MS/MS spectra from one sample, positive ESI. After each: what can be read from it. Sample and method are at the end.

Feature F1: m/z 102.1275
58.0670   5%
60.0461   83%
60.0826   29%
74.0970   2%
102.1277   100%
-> Ion formula probably C6H16N+. RT 2.9 min.

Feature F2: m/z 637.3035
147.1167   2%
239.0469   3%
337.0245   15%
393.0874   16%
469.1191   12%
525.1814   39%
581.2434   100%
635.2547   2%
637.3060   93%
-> Ion formula probably C33H51O8P2+. Another ion of the same compound would help confirm this. RT 2.6 min.
Annotated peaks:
- m/z 393.0874 C15H23O8P2+
- m/z 469.1191 C21H27O8P2+
- m/z 525.1814 C25H35O8P2+
- m/z 581.2434 C29H43O8P2+ (loss of C4H8)
- m/z 637.3060 C33H51O8P2+ (precursor)

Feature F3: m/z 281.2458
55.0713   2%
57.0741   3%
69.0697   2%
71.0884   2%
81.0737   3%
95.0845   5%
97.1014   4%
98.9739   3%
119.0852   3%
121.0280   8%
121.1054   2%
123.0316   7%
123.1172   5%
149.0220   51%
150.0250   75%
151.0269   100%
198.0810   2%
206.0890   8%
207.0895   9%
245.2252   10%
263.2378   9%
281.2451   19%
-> Ion formula C18H33O2+; adduct and structure open. A better scan would help confirm this. Much of the strong signal is not assigned to this ion. RT 3.0 min.

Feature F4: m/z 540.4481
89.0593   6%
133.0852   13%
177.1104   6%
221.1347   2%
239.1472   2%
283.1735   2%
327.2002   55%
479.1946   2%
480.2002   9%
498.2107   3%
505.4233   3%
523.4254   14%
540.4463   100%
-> Ion C28H62NO8+, likely [M+NH4]+ of C28H58O8; structure open. RT 2.4 min.
Annotated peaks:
- m/z 327.2002 C14H31O8+
- m/z 540.4463 C28H62NO8+ (precursor)
Ranked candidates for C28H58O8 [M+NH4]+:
- CCCCCCCCCCCCCCOCCOCCOCCOCCOCCOCCOCCO 26%
- CCCCCCCCCCCCC(C)OCCOCCOCCOCCOCCOCCOCCO (in silico) 6%
- not listed 68%

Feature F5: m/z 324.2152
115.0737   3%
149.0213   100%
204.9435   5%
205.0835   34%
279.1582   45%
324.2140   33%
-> Ion formula C18H30NO4+; adduct and structure open. A better scan would help confirm this. Much of the strong signal is not assigned to this ion. RT 3.0 min.

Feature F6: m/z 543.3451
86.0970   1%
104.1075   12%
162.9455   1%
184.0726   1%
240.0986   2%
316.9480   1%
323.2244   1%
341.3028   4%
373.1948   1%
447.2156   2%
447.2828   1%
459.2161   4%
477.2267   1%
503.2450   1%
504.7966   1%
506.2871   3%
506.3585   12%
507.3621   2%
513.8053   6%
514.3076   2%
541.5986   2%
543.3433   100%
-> By mass alone: 104.1075 C5H14NO+, 86.0970 C5H12N+. Commonly read as 104.1075 (choline), though other structures fit. No formula scored well. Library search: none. RT 2.4 min.

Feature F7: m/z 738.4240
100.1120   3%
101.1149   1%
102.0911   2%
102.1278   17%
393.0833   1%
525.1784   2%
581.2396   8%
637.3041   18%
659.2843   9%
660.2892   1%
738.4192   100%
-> By mass alone: 102.1278 C6H16N+, 100.1120 C6H14N+. No formula scored well. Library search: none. RT 2.7 min.

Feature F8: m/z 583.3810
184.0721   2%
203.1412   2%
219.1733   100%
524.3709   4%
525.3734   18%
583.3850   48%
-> Ion formula probably C33H51N4O5+. RT 2.5 min.
Annotated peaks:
- m/z 219.1733 C15H23O+
- m/z 583.3850 C33H51N4O5+ (precursor)
Ranked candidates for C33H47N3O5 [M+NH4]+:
- CC(C)(C)c1cc(Cn2c(=O)[nH]c(=O)n(Cc3cc(C(C)(C)C)c(O)c(C(C)(C)C)c3)c2=O)cc(C(C)(C)C)c1O 46%
- not listed 54%

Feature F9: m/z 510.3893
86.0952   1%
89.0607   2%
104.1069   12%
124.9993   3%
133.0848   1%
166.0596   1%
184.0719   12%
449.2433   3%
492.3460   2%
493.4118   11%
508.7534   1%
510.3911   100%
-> Tentatively the lipid LPC O-18:0 (C26H56NO6P, [M+H]+). RT 3.0 min.
Annotated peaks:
- m/z 86.0952 C5H12N+
- m/z 104.1069 C5H14NO+
- m/z 124.9993 C2H6O4P+
- m/z 184.0719 C5H15NO4P+
- m/z 510.3911 C26H57NO6P+ (precursor)

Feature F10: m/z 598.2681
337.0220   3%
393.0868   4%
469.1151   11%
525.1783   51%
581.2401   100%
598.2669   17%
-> Mass differences fit NH3 to 581.2401. Ranked ion formulas (unconfirmed): C23H45NNaO15+ 0.24. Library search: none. RT 2.6 min.

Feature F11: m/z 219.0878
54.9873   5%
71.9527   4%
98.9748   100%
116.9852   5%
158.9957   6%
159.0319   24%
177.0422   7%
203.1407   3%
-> Reads as metal adduct ion. RT 2.9 min.

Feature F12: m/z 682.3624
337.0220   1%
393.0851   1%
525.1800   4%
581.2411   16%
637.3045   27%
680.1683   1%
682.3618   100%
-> Mass differences fit C2H7N to 637.3045. Ranked ion formulas (unconfirmed): C31H56NO15+ 0.21. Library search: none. RT 2.6 min.

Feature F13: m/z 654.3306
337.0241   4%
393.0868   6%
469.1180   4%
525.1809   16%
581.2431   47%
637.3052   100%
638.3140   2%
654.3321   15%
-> [M+NH4]+ of C33H50O8P2; best candidate, uncertain: CC(C)(C)c1ccc(OP2(=O)OCC3(CO2)COP(=O)(Oc2ccc(C(C)(C)C)cc2C(C)(C)C)OC3)c(C(C)(C)C)c1. RT 2.6 min.
Annotated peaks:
- m/z 393.0868 C15H23O8P2+
- m/z 525.1809 C25H35O8P2+
- m/z 581.2431 C29H43O8P2+ (loss of C4H11N)
- m/z 637.3052 C33H51O8P2+ (loss of NH3)
- m/z 654.3321 C33H54NO8P2+ (precursor)
Ranked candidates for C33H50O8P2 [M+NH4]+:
- CC(C)(C)c1ccc(OP2(=O)OCC3(CO2)COP(=O)(Oc2ccc(C(C)(C)C)cc2C(C)(C)C)OC3)c(C(C)(C)C)c1 63%
- not listed 37%

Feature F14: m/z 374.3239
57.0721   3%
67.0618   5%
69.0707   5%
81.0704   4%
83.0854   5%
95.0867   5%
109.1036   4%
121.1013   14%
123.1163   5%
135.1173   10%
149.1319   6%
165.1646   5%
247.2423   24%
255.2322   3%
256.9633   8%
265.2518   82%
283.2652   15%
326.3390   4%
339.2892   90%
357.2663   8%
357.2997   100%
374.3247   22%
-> Probably MG 18:1, C21H40O4, as [M+NH4]+. RT 3.0 min.
Annotated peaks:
- m/z 69.0707 C5H9+
- m/z 81.0704 C6H9+
- m/z 83.0854 C6H11+
- m/z 95.0867 C7H11+
- m/z 121.1013 C9H13+
- m/z 123.1163 C9H15+
- m/z 135.1173 C10H15+
- m/z 149.1319 C11H17+
- m/z 165.1646 C12H21+
- m/z 247.2423 C18H31+
- m/z 265.2518 C18H33O+
- m/z 339.2892 C21H39O3+ (loss of H2O + NH3)
- m/z 357.2997 C21H41O4+ (loss of NH3)
- m/z 374.3247 C21H44NO4+ (precursor)

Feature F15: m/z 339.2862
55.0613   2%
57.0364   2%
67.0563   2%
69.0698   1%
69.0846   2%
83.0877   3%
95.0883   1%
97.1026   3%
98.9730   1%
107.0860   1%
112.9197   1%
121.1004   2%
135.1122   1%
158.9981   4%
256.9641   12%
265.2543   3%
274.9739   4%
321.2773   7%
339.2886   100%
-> Ion formula C21H39O3+; adduct and structure open. A better scan would help confirm this. RT 3.0 min.

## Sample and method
Organism: Homo sapiens
Preparation in this study: Serum lipid extraction.
Material: serum
Clinical group: benign multiple sclerosis
Method: LC-QTOF positive mode
Title: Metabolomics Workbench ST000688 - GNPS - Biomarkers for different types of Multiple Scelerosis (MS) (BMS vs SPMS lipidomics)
